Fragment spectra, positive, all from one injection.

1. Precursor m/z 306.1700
306.169  100 = precursor; 289.119  3; 288.159  4; 288.123  4; 288.087  2; 274.128  1; 274.108  1; 261.124  1; 260.128  1 = C15H18NO3+ (loss of C2H6O); 260.092  1
246.112  1 = C14H16NO3+ (loss of C3H8O); 246.076  1; 216.103  1 = C13H14NO2+ (loss of C4H10O2); 174.091  1 = C11H12NO+ (loss of C6H12O3); 154.086  1 = C8H12NO2+ (loss of C9H12O2); 145.086  1 = C7H13O3+ (loss of C10H11NO); 136.076  1 = C8H10NO+ (loss of C9H14O3); 102.055  1 = C4H8NO2+; 99.044  2 = C5H7O2+; 86.096  1 = C5H12N+
71.049  1 = C4H7O+; 70.065  1 = C4H8N+
Best ion formula, uncertain: C17H24NO4+. Estimated probability 0.57. Elutes at 7.5 min.

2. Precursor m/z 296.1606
296.161  100 = precursor; 278.175  1; 278.139  2; 278.102  3; 278.066  1; 264.086  1; 250.144  6; 250.108  1 = C13H16NO4+ (loss of CH6N2); 238.108  2 = C12H16NO4+ (loss of C2H6N2); 223.133  1 = C13H19O3+ (loss of CH3N3O)
208.133  2 = C12H18NO2+ (loss of C2H4N2O2); 192.102  2 = C11H14NO2+ (loss of C3H8N2O2); 191.107  2 = C12H15O2+ (loss of C2H7N3O2); 165.091  3 = C10H13O2+ (loss of C4H9N3O2); 163.045  2; 162.103  10 = C9H12N3+ (loss of C5H10O4); 162.041  2; 149.096  3 = C10H13O+ (loss of C4H9N3O3); 137.065  2; 137.059  1 = C8H9O2+ (loss of C6H13N3O2)
136.062  3; 134.081  1 = C5H12NO3+ (loss of C9H10N2O)
Best ion formula, uncertain: C14H22N3O4+. This ion alone may not settle the call. Estimated probability 0.86. Elutes at 8.2 min.

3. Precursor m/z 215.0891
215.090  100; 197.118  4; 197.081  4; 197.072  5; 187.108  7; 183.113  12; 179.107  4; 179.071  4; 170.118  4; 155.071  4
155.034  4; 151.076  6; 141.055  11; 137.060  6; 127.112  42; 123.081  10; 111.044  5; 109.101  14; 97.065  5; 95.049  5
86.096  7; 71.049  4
By mass alone: 155.034 C7H7O4+, 141.055 C7H9O3+, 71.049 C4H7O+. Elutes at 7.2 min.

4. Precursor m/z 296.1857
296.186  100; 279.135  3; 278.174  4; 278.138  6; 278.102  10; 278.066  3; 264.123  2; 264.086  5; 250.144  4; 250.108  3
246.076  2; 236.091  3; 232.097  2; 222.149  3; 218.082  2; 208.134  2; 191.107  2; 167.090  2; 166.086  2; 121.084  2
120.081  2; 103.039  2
Best ion formula, uncertain: C16H26NO4+. Elutes at 8.1 min.

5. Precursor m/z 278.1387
278.138  100 = precursor; 261.123  2; 260.164  2; 260.126  5; 260.112  1; 260.091  3; 250.107  2; 246.133  1; 246.111  2; 236.128  2 = C13H18NO3+ (loss of C2H2O)
234.148  2 = C14H20NO2+ (loss of CO2); 234.112  1; 233.128  1; 232.133  2 = C14H18NO2+ (loss of CH2O2); 232.096  2 = C13H14NO3+ (loss of C2H6O); 218.117  2 = C13H16NO2+ (loss of C2H4O2); 218.081  1 = C12H12NO3+ (loss of C3H8O); 206.067  1; 204.101  1 = C12H14NO2+ (loss of C3H6O2); 190.086  1 = C11H12NO2+ (loss of C4H8O2)
158.081  1 = C7H12NO3+ (loss of C8H8O); 126.055  1 = C6H8NO2+ (loss of C9H12O2)
Best ion formula, uncertain: C15H20NO4+. Estimated probability 0.81. Elutes at 7.3 min.

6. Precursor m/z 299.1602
299.161  100 = precursor; 284.137  5 = C13H20N2O5+•; 283.031  3; 282.098  4; 281.149  9 = C14H21N2O4+ (loss of H2O); 281.114  7; 267.135  3 = C13H19N2O4+ (loss of CH4O); 267.090  2; 264.087  3; 255.098  9 = C11H15N2O5+ (loss of C3H8)
253.155  3 = C13H21N2O3+ (loss of CH2O2); 253.119  4 = C12H17N2O4+ (loss of C2H6O); 242.118  3; 239.103  2 = C11H15N2O4+ (loss of C3H8O); 235.108  3 = C12H15N2O3+ (loss of C2H8O2); 235.096  2 = C13H15O4+ (loss of CH8N2O); 225.124  3 = C11H17N2O3+ (loss of C3H6O2); 221.093  3 = C11H13N2O3+ (loss of C3H10O2); 194.082  3 = C10H12NO3+ (loss of C4H11NO2); 189.091  4 = C12H13O2+ (loss of C2H10N2O3)
175.076  3 = C11H11O2+ (loss of C3H12N2O3); 70.065  3 = C4H8N+
C14H23N2O5+; most likely C14H22N2O5 as [M+H]+. No structure assigned. Estimated probability 0.81. Elutes at 7.3 min.

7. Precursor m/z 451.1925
451.192  15 = precursor; 433.174  5; 319.100  6; 254.114  4; 251.104  5; 248.113  93 = C10H18NO6+; 230.103  41 = C10H16NO5+; 217.009  4; 204.087  74 = C8H14NO5+; 186.076  32 = C8H12NO4+
180.069  9; 168.066  34 = C8H10NO3+; 144.066  48 = C6H10NO3+; 138.055  100 = C7H8NO2+; 128.071  4 = C6H10NO2+; 127.039  4 = C6H7O3+; 126.055  97 = C6H8NO2+; 116.071  4 = C5H10NO2+; 98.060  10 = C5H8NO+; 97.029  4 = C5H5O2+
96.044  11 = C5H6NO+; 84.045  17 = C4H6NO+
Best ion formula, uncertain: C18H31N2O11+. Estimated probability 0.69. Elutes at 6.7 min.

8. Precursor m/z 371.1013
355.070  83 = C14H15F3N2NaO2S+ (loss of CH4); 354.119  4; 353.172  4; 353.086  5; 335.110  6; 325.092  4; 307.118  4; 307.081  4; 303.021  23; 299.062  12
289.108  6 = C14H19F2O2S+ (loss of CFN2Na); 289.071  4; 285.010  90; 271.097  4; 268.979  13; 261.112  4 = C13H19F2OS+ (loss of C2FN2NaO); 247.096  4; 233.081  4; 217.086  4; 167.056  5
91.058  100 = C4H11S+; 73.047  15
[M+Na]+ of C15H19F3N2O2S; a weak lead is COC(=O)CCN1CCN(c2cccc(SC(F)(F)F)c2)CC1 or something close to it. Estimated probability 0.55. Elutes at 7.9 min.

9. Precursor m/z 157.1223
157.123  5 = precursor; 139.112  12 = C9H15O+ (loss of H2O); 139.076  100; 125.060  6; 121.101  9 = C9H13+ (loss of 2 H2O); 121.065  21; 115.075  4 = C6H11O2+ (loss of C3H6); 111.117  7 = C8H15+ (loss of CH2O2); 111.081  57 = C7H11O+ (loss of C2H6O); 97.101  9 = C7H13+ (loss of C2H4O2)
97.065  80 = C6H9O+ (loss of C3H8O); 97.029  4; 95.086  9 = C7H11+ (loss of C2H6O2); 95.049  3; 93.070  58 = C7H9+ (loss of C2H8O2); 83.086  6 = C6H11+ (loss of C3H6O2); 83.049  6 = C5H7O+ (loss of C4H10O); 81.070  6 = C6H9+ (loss of C3H8O2); 79.054  21 = C6H7+ (loss of C3H10O2); 69.070  22 = C5H9+ (loss of C4H8O2)
67.054  4; 55.055  7 = C4H7+ (loss of C5H10O2)
C9H17O2+; most likely C9H16O2 as [M+H]+. No structure assigned. Estimated probability 0.98. Elutes at 7.9 min.

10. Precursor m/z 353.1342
353.135  100 = precursor; 336.108  6 = C16H18NO7+ (loss of NH3); 335.161  17; 335.127  37; 335.087  11; 321.143  9; 321.109  18 = C15H17N2O6+ (loss of CH4O); 317.102  5; 307.132  10; 303.134  9
303.099  5 = C15H15N2O5+ (loss of CH6O2); 293.116  6; 292.082  11 = C14H14NO6+ (loss of C2H7NO); 291.135  5 = C15H19N2O4+ (loss of CH2O3); 289.104  7 = C11H17N2O7+ (loss of C5H4); 275.104  8; 261.089  5; 220.097  5 = C12H14NO3+ (loss of C4H7NO4); 219.113  5 = C12H15N2O2+ (loss of C4H6O5); 201.091  5 = C13H13O2+ (loss of C3H8N2O5)
150.055  11 = C8H8NO2+; 144.066  5 = C6H10NO3+
Best ion formula, uncertain: C16H21N2O7+. The call may need more than this one scan. Estimated probability 0.71. Elutes at 8.0 min.

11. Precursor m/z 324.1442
324.144  100 = precursor; 310.092  7; 307.129  10; 306.170  9; 306.131  20; 306.115  7; 306.097  18; 296.112  5; 292.136  8; 292.117  37 = C15H18NO5+ (loss of CH4O)
292.082  9; 288.123  6 = C16H18NO4+ (loss of 2 H2O); 278.138  9; 278.102  11 = C14H16NO5+ (loss of C2H6O); 274.107  14 = C15H16NO4+ (loss of CH6O2); 264.122  9; 246.113  21 = C14H16NO3+ (loss of C2H6O3); 246.075  8 = C13H12NO4+ (loss of C3H10O2); 232.096  7 = C13H14NO3+ (loss of C3H8O3); 218.118  7 = C13H16NO2+ (loss of C3H6O4)
218.081  6 = C12H12NO3+ (loss of C4H10O3); 124.112  23 = C8H14N+
C16H22NO6+; most likely C16H21NO6 as [M+H]+. No structure assigned. Estimated probability 0.80. Elutes at 8.1 min.

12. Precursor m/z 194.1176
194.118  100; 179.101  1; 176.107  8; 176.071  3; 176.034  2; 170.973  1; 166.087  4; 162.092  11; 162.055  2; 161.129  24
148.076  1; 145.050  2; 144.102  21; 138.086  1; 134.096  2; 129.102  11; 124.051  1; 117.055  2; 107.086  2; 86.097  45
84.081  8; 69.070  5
Losses from the precursor: H2O to 176.107, CH4O to 162.092. By mass alone: 166.087 C9H12NO2+, 86.097 C5H12N+, 84.081 C5H10N+, 69.070 C5H9+. Elutes at 7.4 min.

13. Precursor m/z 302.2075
285.193  24; 284.150  12; 284.113  9; 243.171  9 = C12H23N2O3+ (loss of C2H5NO); 228.123  10 = C11H18NO4+ (loss of C3H10N2); 215.162  12; 213.160  32 = C11H21N2O2+ (loss of C3H7NO2); 203.139  9 = C9H19N2O3+ (loss of C5H9NO); 199.144  28 = C10H19N2O2+ (loss of C4H9NO2); 189.124  17 = C8H17N2O3+ (loss of C6H11NO)
185.165  55 = C10H21N2O+ (loss of C4H7NO3); 172.108  28 = C7H14N3O2+ (loss of C7H14O2); 171.149  46 = C9H19N2O+ (loss of C5H9NO3); 156.114  20 = C7H14N3O+ (loss of C7H14O3); 130.086  19 = C6H12NO2+ (loss of C8H16N2O2); 129.102  9 = C6H13N2O+ (loss of C8H15NO3); 102.091  9 = C5H12NO+; 86.097  100 = C5H12N+; 84.081  7 = C5H10N+; 84.044  7 = C4H6NO+
72.081  51 = C4H10N+; 70.065  21 = C4H8N+
C14H28N3O4+; most likely C14H27N3O4 as [M+H]+. No structure assigned. Estimated probability 0.78. Elutes at 7.5 min.
Possible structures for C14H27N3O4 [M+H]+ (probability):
  9% Leu-Val-Ala, CC(C)CC(N)C(=O)NC(C(=O)NC(C)C(=O)O)C(C)C
  8% Val-Ile-Ala, CCC(C)C(NC(=O)C(N)C(C)C)C(=O)NC(C)C(=O)O
  8% Val-Leu-Ala, CC(C)CC(NC(=O)C(N)C(C)C)C(=O)NC(C)C(=O)O
  7% Leu-Ala-Val, CC(C)CC(N)C(=O)NC(C)C(=O)NC(C(=O)O)C(C)C
  6% Ile-Val-Ala, CCC(C)C(N)C(=O)NC(C(=O)NC(C)C(=O)O)C(C)C
  62% not listed

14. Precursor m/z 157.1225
157.122  31 = precursor; 143.034  14; 139.112  83 = C9H15O+ (loss of H2O); 139.076  100; 125.024  17; 121.101  52 = C9H13+ (loss of 2 H2O); 121.065  14; 111.117  40 = C8H15+ (loss of CH2O2); 111.081  63 = C7H11O+ (loss of C2H6O); 111.044  16
97.101  56 = C7H13+ (loss of C2H4O2); 97.065  74 = C6H9O+ (loss of C3H8O); 97.029  20; 95.086  32 = C7H11+ (loss of C2H6O2); 93.070  63 = C7H9+ (loss of C2H8O2); 83.086  29 = C6H11+ (loss of C3H6O2); 83.049  17 = C5H7O+ (loss of C4H10O); 81.070  31 = C6H9+ (loss of C3H8O2); 79.054  20 = C6H7+ (loss of C3H10O2); 69.070  95 = C5H9+ (loss of C4H8O2)
67.054  14 = C5H7+ (loss of C4H10O2); 55.055  28 = C4H7+ (loss of C5H10O2)
C9H17O2+; most likely C9H16O2 as [M+H]+. No structure assigned. Estimated probability 0.96. Elutes at 7.5 min.

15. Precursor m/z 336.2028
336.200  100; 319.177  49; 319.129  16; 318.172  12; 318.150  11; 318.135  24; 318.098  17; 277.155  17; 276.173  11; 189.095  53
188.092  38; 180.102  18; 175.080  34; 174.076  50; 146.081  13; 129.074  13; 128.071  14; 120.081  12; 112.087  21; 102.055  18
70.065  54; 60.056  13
Ion formula C16H26N5O3+; adduct and structure open. A better scan would help confirm this. Elutes at 7.8 min.

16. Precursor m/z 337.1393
337.139  100 = precursor; 320.111  4; 319.164  6; 319.130  17 = C16H19N2O5+ (loss of H2O); 319.092  4; 305.148  3; 305.113  5 = C15H17N2O5+ (loss of CH4O); 301.121  3; 293.149  4; 291.135  4 = C15H19N2O4+ (loss of CH2O2)
291.098  2 = C14H15N2O5+ (loss of C2H6O); 287.103  2 = C15H15N2O4+ (loss of CH6O2); 281.008  3; 277.119  4 = C14H17N2O4+ (loss of C2H4O2); 275.139  3 = C15H19N2O3+ (loss of CH2O3); 263.103  2 = C13H15N2O4+ (loss of C3H6O2); 259.108  2 = C14H15N2O3+ (loss of C2H6O3); 231.044  4; 145.061  3 = C5H9N2O3+ (loss of C11H12O3); 130.050  8 = C5H8NO3+
90.055  5 = C3H8NO2+; 84.045  8 = C4H6NO+
Best ion formula, uncertain: C16H21N2O6+. A better scan would help confirm this. Estimated probability 0.83. Elutes at 7.4 min.

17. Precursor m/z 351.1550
351.156  100 = precursor; 334.128  4 = C17H20NO6+ (loss of NH3); 333.182  3; 333.146  21; 333.108  11; 319.129  19 = C16H19N2O5+ (loss of CH4O); 319.095  6; 307.166  4 = C16H23N2O4+ (loss of CO2); 305.151  3; 305.114  3 = C15H17N2O5+ (loss of C2H6O)
301.118  4 = C16H17N2O4+ (loss of CH6O2); 291.136  5; 291.099  4; 287.127  3; 287.092  4 = C16H15O5+ (loss of CH8N2O); 277.119  3 = C14H17N2O4+ (loss of C3H6O2); 273.125  4; 269.117  3; 259.109  3 = C14H15N2O3+ (loss of C3H8O3); 259.096  3 = C15H15O4+ (loss of C2H8N2O2)
199.112  3 = C14H15O+ (loss of C3H8N2O5); 173.096  3 = C12H13O+ (loss of C5H10N2O5)
Best ion formula, uncertain: C17H23N2O6+. Estimated probability 0.75. Elutes at 8.2 min.

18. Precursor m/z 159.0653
159.065  100 = precursor; 141.091  42; 141.055  18 = C7H9O3+ (loss of H2O); 131.086  16; 127.039  23 = C6H7O3+ (loss of CH4O); 123.081  20; 119.034  25 = C4H7O4+ (loss of C3H4); 117.055  17 = C5H9O3+ (loss of C2H2O); 113.096  32; 113.060  30 = C6H9O2+ (loss of CH2O2)
103.075  27 = C5H11O2+ (loss of C2O2); 100.076  18; 99.081  16; 99.044  52 = C5H7O2+ (loss of C2H4O2); 95.086  81; 89.060  45 = C4H9O2+ (loss of C3H2O2); 85.065  16 = C5H9O+ (loss of C2H2O3); 85.028  62 = C4H5O2+ (loss of C3H6O2); 81.070  30 = C6H9+ (loss of CH2O4); 71.086  17 = C5H11+ (loss of C2O4)
71.049  28 = C4H7O+ (loss of C3H4O3); 57.034  34 = C3H5O+ (loss of C4H6O3)
Ion formula C7H11O4+; adduct and structure open. Estimated probability 1.00. Elutes at 6.6 min.

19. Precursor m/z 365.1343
365.134  100 = precursor; 348.144  5; 347.163  20; 347.123  22; 333.145  14; 333.109  20 = C16H17N2O6+ (loss of CH4O); 329.102  6; 321.146  7 = C16H21N2O5+ (loss of CO2); 319.130  7 = C16H19N2O5+ (loss of CH2O2); 319.117  7
315.133  6; 315.098  6 = C16H15N2O5+ (loss of CH6O2); 305.114  5 = C15H17N2O5+ (loss of C2H4O2); 301.107  7; 287.103  5 = C15H15N2O4+ (loss of C2H6O3); 273.112  7 = C16H17O4+ (loss of CH4N2O3); 259.096  5 = C15H15O4+ (loss of C2H6N2O3); 190.054  7; 176.092  16 = C7H14NO4+ (loss of C10H7NO3); 144.066  5 = C6H10NO3+
116.070  5 = C5H10NO2+; 98.060  9 = C5H8NO+
C17H21N2O7+; most likely C17H20N2O7 as [M+H]+. No structure assigned. Estimated probability 0.79. Elutes at 8.2 min.

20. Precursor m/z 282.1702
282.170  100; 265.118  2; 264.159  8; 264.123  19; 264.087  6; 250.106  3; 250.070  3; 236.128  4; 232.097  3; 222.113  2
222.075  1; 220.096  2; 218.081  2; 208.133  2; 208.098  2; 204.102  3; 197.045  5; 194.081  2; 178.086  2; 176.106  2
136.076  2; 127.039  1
Best ion formula, uncertain: C15H24NO4+. Elutes at 7.5 min.

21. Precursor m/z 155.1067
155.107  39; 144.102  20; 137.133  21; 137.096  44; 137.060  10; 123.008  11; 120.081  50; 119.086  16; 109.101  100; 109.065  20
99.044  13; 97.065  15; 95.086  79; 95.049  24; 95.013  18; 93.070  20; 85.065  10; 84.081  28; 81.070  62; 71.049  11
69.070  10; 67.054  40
Losses from the precursor: H2O to 137.096, CH2O2 to 109.101, C2H6O to 109.065, C2H4O2 to 95.086. By mass alone: 137.096 C9H13O+, 109.101 C8H13+, 109.065 C7H9O+, 99.044 C5H7O2+, 97.065 C6H9O+, 95.086 C7H11+, 95.049 C6H7O+, 93.070 C7H9+, 85.065 C5H9O+, 84.081 C5H10N+, 81.070 C6H9+, 71.049 C4H7O+, 69.070 C5H9+, 67.054 C5H7+. Elutes at 7.1 min.

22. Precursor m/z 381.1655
381.167  100 = precursor; 364.140  3 = C18H22NO7+ (loss of NH3); 363.155  20 = C18H23N2O6+ (loss of H2O); 363.117  13; 363.025  7; 349.139  11 = C17H21N2O6+ (loss of CH4O); 349.105  6; 345.145  3 = C18H21N2O5+ (loss of 2 H2O); 345.097  4; 337.138  3
335.124  5 = C16H19N2O6+ (loss of C2H6O); 331.130  10 = C17H19N2O5+ (loss of CH6O2); 321.145  4 = C16H21N2O5+ (loss of C2H4O2); 321.108  3 = C15H17N2O6+ (loss of C3H8O); 317.102  5 = C17H17O6+ (loss of CH8N2O); 303.135  3 = C16H19N2O4+ (loss of C2H6O3); 299.092  4 = C17H15O5+ (loss of CH10N2O2); 278.115  8 = C15H18O5+•; 229.087  4 = C14H13O3+ (loss of C4H12N2O4); 221.093  3 = C11H13N2O3+ (loss of C7H12O4)
213.091  3 = C14H13O2+ (loss of C4H12N2O5); 120.081  3 = C8H10N+
C18H25N2O7+; most likely C18H24N2O7 as [M+H]+. No structure assigned. Estimated probability 0.84. Elutes at 7.9 min.

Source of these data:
Source given for the study: environmental samples
Sample: material: algae extract 45% in marine DOM; extract: PPL solid-phase extraction; method: laboratory 24
Data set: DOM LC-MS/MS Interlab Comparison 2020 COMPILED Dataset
